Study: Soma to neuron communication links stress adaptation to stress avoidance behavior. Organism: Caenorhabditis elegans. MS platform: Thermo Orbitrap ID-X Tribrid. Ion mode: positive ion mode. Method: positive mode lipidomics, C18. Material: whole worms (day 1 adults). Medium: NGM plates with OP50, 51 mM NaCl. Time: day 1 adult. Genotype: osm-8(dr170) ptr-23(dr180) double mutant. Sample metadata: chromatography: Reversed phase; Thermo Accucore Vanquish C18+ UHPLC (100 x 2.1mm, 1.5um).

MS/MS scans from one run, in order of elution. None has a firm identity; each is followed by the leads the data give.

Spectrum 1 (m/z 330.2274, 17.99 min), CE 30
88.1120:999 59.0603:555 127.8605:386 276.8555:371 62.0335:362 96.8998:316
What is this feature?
Best ion formula, uncertain: C17H32NO5+. Much of the strong signal is not assigned to this ion. The spectrum may be mixed.

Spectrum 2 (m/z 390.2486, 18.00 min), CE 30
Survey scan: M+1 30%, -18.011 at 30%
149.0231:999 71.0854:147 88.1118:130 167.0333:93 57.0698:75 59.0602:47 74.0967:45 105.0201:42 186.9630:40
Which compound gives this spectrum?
Low-mass fragments fit 88.1118 C5H14N+, 71.0854 C5H11+, 57.0698 C4H9+.

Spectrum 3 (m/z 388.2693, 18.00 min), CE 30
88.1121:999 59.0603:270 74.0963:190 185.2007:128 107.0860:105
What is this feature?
Best ion formula, uncertain: C20H38NO6+. This scan alone may not settle the call. The spectrum may be mixed.
Assigned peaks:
- 74.0963 C4H12N+
- 88.1121 C5H14N+
- 107.0860 C8H11+

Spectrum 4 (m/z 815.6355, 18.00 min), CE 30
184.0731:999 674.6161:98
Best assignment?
Ion formula C46H89NO8P+; adduct and structure open. Likely class: Glycerophospholipids. The selected precursor is its M+1 isotope peak. The spectrum may be mixed.

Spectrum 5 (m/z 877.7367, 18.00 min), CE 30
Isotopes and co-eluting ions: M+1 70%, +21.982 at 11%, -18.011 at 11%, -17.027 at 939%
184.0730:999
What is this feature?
Likely the lipid PC 41:0 (C49H98NO8P, [M+NH4]+).
Assigned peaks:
- 184.0730 C5H15NO4P+

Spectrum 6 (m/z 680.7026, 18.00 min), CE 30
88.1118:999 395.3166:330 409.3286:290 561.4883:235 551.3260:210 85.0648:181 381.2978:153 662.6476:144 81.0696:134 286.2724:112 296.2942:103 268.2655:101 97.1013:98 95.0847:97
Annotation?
Low-mass fragments fit 97.1013 C7H13+, 88.1118 C5H14N+, 85.0648 C5H9O+, 81.0696 C6H9+. The spectrum may be mixed.

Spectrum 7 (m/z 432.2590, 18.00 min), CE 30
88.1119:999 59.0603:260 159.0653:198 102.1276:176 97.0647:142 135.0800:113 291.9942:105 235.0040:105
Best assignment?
Low-mass fragments fit 159.0653 C7H11O4+, 135.0800 C9H11O+, 102.1276 C6H16N+, 97.0647 C6H9O+, 88.1119 C5H14N+, 59.0603 C2H7N2+. The spectrum may be mixed.

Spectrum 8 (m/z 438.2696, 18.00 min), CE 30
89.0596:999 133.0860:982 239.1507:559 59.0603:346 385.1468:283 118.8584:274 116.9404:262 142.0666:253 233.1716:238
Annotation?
Best ion formula, uncertain: C20H40NO9+. This spectrum alone may not be enough to confirm it. The spectrum may be mixed.
Assigned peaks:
- 89.0596 C4H9O2+
- 133.0860 C6H13O3+
- 239.1507 C13H21NO3+•

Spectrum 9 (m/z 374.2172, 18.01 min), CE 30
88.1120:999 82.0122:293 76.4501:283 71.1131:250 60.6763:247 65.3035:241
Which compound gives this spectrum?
Best ion formula, uncertain: C18H32NO7+. This scan alone may not settle the call. The spectrum may be mixed.

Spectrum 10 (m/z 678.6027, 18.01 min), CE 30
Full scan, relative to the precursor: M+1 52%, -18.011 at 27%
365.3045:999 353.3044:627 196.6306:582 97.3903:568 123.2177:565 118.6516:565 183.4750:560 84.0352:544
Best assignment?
Best ion formula, uncertain: C42H80NO5+.

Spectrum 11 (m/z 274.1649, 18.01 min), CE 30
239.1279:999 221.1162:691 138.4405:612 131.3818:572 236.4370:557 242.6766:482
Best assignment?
Ion formula C13H24NO5+; adduct and structure open. This scan alone may not settle the call. The spectrum may be mixed.

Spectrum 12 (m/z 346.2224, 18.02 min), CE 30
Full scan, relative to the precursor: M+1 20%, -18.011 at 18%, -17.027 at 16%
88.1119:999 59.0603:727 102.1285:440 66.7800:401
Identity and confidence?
Best ion formula, uncertain: C17H32NO6+. This scan alone may not settle the call.
Assigned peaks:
- 88.1119 C5H14N+
- 102.1285 C6H16N+

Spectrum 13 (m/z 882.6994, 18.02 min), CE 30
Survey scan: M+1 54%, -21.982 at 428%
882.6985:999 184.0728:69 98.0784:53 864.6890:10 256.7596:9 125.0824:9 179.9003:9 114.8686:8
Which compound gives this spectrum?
Losses from the precursor: H2O to 864.6890. Low-mass fragments fit 125.0824 C5H9N4+.

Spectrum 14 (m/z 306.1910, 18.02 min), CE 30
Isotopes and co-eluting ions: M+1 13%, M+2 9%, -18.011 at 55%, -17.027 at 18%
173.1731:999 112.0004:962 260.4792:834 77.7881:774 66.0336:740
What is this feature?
Best ion formula, uncertain: C14H28NO6+. Another ion of the same compound would help confirm this.

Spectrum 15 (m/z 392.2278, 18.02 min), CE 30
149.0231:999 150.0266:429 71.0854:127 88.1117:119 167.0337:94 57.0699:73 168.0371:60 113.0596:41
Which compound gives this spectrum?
Best ion formula, uncertain: C18H34NO8+. Another ion of the same compound would help confirm this. The spectrum may be mixed.
Assigned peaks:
- 57.0699 C4H9+
- 71.0854 C5H11+
- 88.1117 C5H14N+
- 113.0596 C6H9O2+
- 149.0231 C8H5O3+
- 167.0337 C8H7O4+

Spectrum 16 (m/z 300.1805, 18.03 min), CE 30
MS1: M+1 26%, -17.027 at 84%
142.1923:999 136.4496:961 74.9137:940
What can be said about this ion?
Best ion formula, uncertain: C15H26NO5+. This scan alone may not settle the call. Much of the strong signal is not assigned to this ion.

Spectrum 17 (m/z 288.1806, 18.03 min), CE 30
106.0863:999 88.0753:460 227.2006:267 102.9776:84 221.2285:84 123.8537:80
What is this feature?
Best ion formula, uncertain: C14H26NO5+. This scan alone may not settle the call. The spectrum may be mixed.
Assigned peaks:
- 88.0753 C4H10NO+
- 106.0863 C4H12NO2+ (loss of C10H14O3)

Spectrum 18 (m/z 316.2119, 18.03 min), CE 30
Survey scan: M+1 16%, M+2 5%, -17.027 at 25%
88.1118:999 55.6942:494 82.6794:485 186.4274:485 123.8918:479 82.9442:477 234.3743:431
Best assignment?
Ion formula C16H30NO5+; adduct and structure open. This scan alone may not settle the call. Much of the strong signal is not assigned to this ion.

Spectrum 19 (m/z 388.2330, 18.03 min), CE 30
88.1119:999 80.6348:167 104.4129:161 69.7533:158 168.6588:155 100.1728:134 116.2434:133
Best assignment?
Best ion formula, uncertain: C19H34NO7+. Another ion of the same compound would help confirm this. The spectrum may be mixed.
Assigned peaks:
- 88.1119 C5H14N+

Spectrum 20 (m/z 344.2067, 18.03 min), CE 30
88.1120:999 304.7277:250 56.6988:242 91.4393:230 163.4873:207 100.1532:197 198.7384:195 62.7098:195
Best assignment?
Best ion formula, uncertain: C17H30NO6+. Another ion of the same compound would help confirm this. Much of the strong signal is not assigned to this ion. The spectrum may be mixed.

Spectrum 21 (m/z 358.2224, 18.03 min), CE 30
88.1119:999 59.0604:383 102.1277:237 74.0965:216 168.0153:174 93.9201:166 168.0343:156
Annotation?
Best ion formula, uncertain: C18H32NO6+. This scan alone may not settle the call. The spectrum may be mixed.
Assigned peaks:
- 74.0965 C4H12N+
- 88.1119 C5H14N+
- 102.1277 C6H16N+

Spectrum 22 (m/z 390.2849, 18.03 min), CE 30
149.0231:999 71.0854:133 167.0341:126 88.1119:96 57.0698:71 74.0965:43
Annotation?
Best ion formula, uncertain: C20H40NO6+. Another ion of the same compound would help confirm this. The spectrum may be mixed.
Assigned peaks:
- 57.0698 C4H9+
- 71.0854 C5H11+
- 74.0965 C4H12N+
- 88.1119 C5H14N+
- 149.0231 C8H5O3+
- 167.0341 C8H7O4+

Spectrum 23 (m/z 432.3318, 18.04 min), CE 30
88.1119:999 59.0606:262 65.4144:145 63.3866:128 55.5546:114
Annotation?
Ion formula C23H46NO6+; adduct and structure open. This scan alone may not settle the call. The spectrum may be mixed.

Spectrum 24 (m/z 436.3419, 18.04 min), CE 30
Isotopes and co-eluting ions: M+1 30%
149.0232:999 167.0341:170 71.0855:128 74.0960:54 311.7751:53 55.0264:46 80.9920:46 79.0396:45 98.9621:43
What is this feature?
Likely formula C26H42O4 ([M+NH4]+, ion C26H46NO4+). Likely class: Benzene and substituted derivatives.
Assigned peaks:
- 71.0855 C5H11+
- 79.0396 C2H7O3+
- 149.0232 C8H5O3+
- 167.0341 C8H7O4+
Ranked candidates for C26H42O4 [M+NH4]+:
- Dinonyl phthalate, CCCCCCCCCOC(=O)c1ccccc1C(=O)OCCCCCCCCC, p=0.11
- Octyl decyl phthalate, CCCCCCCCCCOC(=O)c1ccccc1C(=O)OCCCCCCCC, p=0.05
- 1-O-heptyl 2-O-undecyl benzene-1,2-dicarboxylate, CCCCCCCCCCCOC(=O)c1ccccc1C(=O)OCCCCCCC, p=0.04
- bis(2-ethylheptyl) benzene-1,2-dicarboxylate, CCCCCC(CC)COC(=O)c1ccccc1C(=O)OCC(CC)CCCCC, p=0.03
- other, p=0.77

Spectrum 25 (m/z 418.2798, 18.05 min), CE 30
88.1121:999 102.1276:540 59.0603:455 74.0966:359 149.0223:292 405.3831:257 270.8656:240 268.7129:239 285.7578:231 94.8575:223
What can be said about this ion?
Best ion formula, uncertain: C21H40NO7+. This scan alone may not settle the call. The spectrum may be mixed.
Assigned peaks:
- 74.0966 C4H12N+
- 88.1121 C5H14N+
- 102.1276 C6H16N+
- 149.0223 C8H5O3+

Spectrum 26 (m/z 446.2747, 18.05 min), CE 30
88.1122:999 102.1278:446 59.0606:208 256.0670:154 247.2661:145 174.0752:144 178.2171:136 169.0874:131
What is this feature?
Low-mass fragments fit 102.1278 C6H16N+, 88.1122 C5H14N+, 59.0606 C2H7N2+. The spectrum may be mixed.

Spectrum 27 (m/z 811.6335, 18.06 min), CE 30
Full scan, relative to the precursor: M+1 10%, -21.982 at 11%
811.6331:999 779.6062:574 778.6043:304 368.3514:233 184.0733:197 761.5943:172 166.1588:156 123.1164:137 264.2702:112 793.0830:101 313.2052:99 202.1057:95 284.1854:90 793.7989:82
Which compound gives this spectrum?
Losses from the precursor: CH4O to 779.6062. Low-mass fragments fit 166.1588 C11H20N+, 123.1164 C9H15+.

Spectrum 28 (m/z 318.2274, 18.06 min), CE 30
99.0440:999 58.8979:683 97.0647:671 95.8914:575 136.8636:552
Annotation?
Best ion formula, uncertain: C16H32NO5+. This scan alone may not settle the call. Much of the strong signal is not assigned to this ion. The spectrum may be mixed.

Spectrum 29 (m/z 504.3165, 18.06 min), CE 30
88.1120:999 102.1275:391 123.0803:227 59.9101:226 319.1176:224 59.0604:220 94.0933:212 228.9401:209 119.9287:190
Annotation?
Low-mass fragments fit 123.0803 C8H11O+, 102.1275 C6H16N+, 88.1120 C5H14N+, 59.0604 C2H7N2+. Tentative formulas, best first: C25H46NO9+, score 0.37. The spectrum may be mixed.
